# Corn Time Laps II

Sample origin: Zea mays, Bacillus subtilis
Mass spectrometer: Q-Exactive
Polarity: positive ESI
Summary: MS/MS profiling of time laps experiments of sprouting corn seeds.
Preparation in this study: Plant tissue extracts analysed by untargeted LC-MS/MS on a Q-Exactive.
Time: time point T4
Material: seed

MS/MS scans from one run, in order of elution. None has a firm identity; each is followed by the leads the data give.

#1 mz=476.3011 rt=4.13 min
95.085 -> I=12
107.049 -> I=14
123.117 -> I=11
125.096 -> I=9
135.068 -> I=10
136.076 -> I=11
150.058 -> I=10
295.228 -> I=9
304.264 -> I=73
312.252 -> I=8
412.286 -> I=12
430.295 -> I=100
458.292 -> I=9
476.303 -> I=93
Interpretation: C27H42NO6+; most likely C27H41NO6 as [M+H]+. No structure assigned. Class: Carboxylic acids and derivatives. Estimated probability 0.89.
Peak assignments: m/z 476.303 precursor; m/z 458.292 C27H40NO5+ (H2O lost); m/z 430.295 C26H40NO4+ (CH2O2 lost); m/z 412.286 C26H38NO3+ (CH2O2 + H2O lost); m/z 304.264 C20H34NO+; m/z 295.228 C18H31O3+; m/z 136.076 C8H10NO+; m/z 125.096 C8H13O+; m/z 123.117 C9H15+; m/z 107.049 C7H7O+; m/z 95.085 C7H11+

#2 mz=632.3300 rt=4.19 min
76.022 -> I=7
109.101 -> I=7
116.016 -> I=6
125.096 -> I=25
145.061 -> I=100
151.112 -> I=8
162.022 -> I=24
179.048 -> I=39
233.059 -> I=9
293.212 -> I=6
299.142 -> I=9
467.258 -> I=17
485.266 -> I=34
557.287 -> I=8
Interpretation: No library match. Formula: undetermined. Small ions: 145.061 C5H9N2O3+, 109.101 C8H13+.

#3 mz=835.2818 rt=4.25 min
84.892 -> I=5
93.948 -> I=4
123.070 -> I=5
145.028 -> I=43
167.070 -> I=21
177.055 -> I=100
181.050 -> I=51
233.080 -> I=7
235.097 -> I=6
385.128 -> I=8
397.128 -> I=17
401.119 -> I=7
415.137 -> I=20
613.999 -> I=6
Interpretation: Ion formula probably C43H47O17+. Estimated probability 0.58.
Peak assignments: m/z 415.137 C22H23O8+; m/z 401.119 C28H17O3+; m/z 397.128 C22H21O7+; m/z 385.128 C21H21O7+; m/z 235.097 C13H15O4+; m/z 233.080 C13H13O4+; m/z 181.050 C9H9O4+; m/z 177.055 C10H9O3+; m/z 167.070 C9H11O3+; m/z 145.028 C9H5O2+

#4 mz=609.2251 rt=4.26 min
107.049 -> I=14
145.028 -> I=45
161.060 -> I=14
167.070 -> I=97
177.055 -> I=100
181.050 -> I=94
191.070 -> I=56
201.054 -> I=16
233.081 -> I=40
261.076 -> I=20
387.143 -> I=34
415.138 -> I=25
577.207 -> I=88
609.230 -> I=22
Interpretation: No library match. Candidate ion formulas, none certain: C23H37N4O15+ (91% of fragment height).

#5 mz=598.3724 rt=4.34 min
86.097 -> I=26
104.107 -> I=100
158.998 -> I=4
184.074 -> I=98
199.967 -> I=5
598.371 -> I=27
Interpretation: C28H57NO10P+; most likely C28H56NO10P as [M+H]+. No structure assigned. Class: Glycerophospholipids. Estimated probability 0.79.
Peak assignments: m/z 598.371 precursor; m/z 184.074 C5H15NO4P+; m/z 104.107 C5H14NO+; m/z 86.097 C5H12N+

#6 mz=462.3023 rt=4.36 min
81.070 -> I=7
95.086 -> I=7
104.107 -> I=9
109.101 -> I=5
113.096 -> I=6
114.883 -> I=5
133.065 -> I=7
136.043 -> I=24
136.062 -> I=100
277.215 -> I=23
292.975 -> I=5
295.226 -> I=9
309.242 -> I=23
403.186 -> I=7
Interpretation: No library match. Formula: undetermined. Small ions: 109.101 C8H13+, 104.107 C5H14NO+, 95.086 C7H11+, 81.070 C6H9+.

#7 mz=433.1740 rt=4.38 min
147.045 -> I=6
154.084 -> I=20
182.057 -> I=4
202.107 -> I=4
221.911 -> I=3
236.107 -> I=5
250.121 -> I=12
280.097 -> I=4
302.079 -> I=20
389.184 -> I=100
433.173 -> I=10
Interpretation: C23H26N2NaO5+; most likely C23H26N2O5 as [M+Na]+. No structure assigned. Estimated probability 0.88.
Peak assignments: m/z 433.173 precursor; m/z 389.184 C22H26N2NaO3+ (CO2 lost); m/z 302.079 C17H13NNaO3+; m/z 280.097 C17H14NO3+; m/z 250.121 C15H17NNaO+; m/z 236.107 C16H14NO+; m/z 154.084 C6H13NNaO2+; m/z 147.045 C9H7O2+

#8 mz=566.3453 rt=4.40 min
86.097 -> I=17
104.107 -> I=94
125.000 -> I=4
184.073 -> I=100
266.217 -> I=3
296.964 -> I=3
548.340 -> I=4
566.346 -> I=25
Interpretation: Tentatively the lipid PC 19:1;O (C27H52NO9P, [M+H]+). Estimated probability 0.87.
Peak assignments: m/z 566.346 precursor; m/z 184.073 C5H15NO4P+; m/z 125.000 C2H6O4P+; m/z 104.107 C5H14NO+; m/z 86.097 C5H12N+

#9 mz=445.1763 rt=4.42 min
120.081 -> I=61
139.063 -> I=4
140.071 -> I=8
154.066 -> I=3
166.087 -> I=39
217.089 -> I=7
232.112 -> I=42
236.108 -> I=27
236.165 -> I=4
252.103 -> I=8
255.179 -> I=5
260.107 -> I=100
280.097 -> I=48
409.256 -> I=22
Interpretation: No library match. Candidate ion formulas, none certain: C26H25N2O5+ (84% of fragment height). Small ions: 140.071 C7H10NO2+, 120.081 C8H10N+.

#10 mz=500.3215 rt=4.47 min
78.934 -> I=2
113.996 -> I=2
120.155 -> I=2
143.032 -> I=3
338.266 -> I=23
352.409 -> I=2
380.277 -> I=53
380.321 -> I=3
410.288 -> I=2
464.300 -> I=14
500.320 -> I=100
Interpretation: C24H47NNaO8+; most likely C24H47NO8 as [M+Na]+. No structure assigned. Another ion of the same compound would help confirm this. Estimated probability 0.84.
Peak assignments: m/z 500.320 precursor; m/z 380.277 C20H39NNaO4+; m/z 338.266 C18H37NNaO3+; m/z 143.032 C4H8NaO4+

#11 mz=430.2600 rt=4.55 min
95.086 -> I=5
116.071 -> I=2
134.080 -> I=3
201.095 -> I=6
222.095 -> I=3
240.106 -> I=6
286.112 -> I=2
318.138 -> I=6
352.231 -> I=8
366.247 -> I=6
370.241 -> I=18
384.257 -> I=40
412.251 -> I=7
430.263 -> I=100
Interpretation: C22H40NO5S+; most likely C22H39NO5S as [M+H]+. No structure assigned. Estimated probability 0.73.
Peak assignments: m/z 430.263 precursor; m/z 412.251 C22H38NO4S+ (H2O lost); m/z 384.257 C21H38NO3S+ (CH2O2 lost); m/z 370.241 C20H36NO3S+ (C2H4O2 lost); m/z 366.247 C21H36NO2S+ (CH2O2 + H2O lost); m/z 352.231 C20H34NO2S+ (C2H6O3 lost); m/z 318.138 C14H24NO5S+; m/z 286.112 C13H20NO4S+; m/z 240.106 C12H18NO2S+; m/z 222.095 C12H16NOS+; m/z 201.095 C10H17O2S+; m/z 134.080 C5H12NO3+; m/z 116.071 C5H10NO2+; m/z 95.086 C7H11+

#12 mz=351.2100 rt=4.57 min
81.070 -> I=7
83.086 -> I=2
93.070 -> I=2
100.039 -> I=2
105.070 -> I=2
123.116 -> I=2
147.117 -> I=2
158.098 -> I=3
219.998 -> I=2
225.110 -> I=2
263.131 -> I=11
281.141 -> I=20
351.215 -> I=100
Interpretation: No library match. Formula: undetermined. Small ions: 147.117 C11H15+, 123.116 C9H15+, 105.070 C8H9+, 100.039 C4H6NO2+, 93.070 C7H9+, 83.086 C6H11+, 81.070 C6H9+.

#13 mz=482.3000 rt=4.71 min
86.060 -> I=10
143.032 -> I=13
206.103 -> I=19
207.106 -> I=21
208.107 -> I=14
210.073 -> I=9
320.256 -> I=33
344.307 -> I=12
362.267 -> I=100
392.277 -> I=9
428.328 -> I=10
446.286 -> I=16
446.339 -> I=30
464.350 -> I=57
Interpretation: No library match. Formula: undetermined. Small ions: 86.060 C4H8NO+.

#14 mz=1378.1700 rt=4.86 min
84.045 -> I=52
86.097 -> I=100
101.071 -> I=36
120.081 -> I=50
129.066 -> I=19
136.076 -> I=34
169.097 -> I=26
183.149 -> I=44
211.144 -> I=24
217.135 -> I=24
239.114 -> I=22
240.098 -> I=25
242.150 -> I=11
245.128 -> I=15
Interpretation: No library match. Formula: undetermined. Small ions: 136.076 C8H10NO+, 129.066 C5H9N2O2+, 120.081 C8H10N+, 101.071 C4H9N2O+, 86.097 C5H12N+, 84.045 C4H6NO+.

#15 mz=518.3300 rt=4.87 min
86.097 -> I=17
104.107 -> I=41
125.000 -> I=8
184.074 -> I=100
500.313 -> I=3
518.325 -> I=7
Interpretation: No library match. Candidate ion formulas, none certain: C24H49NNaO9+ (93% of fragment height). Small ions: 104.107 C5H14NO+, 86.097 C5H12N+.
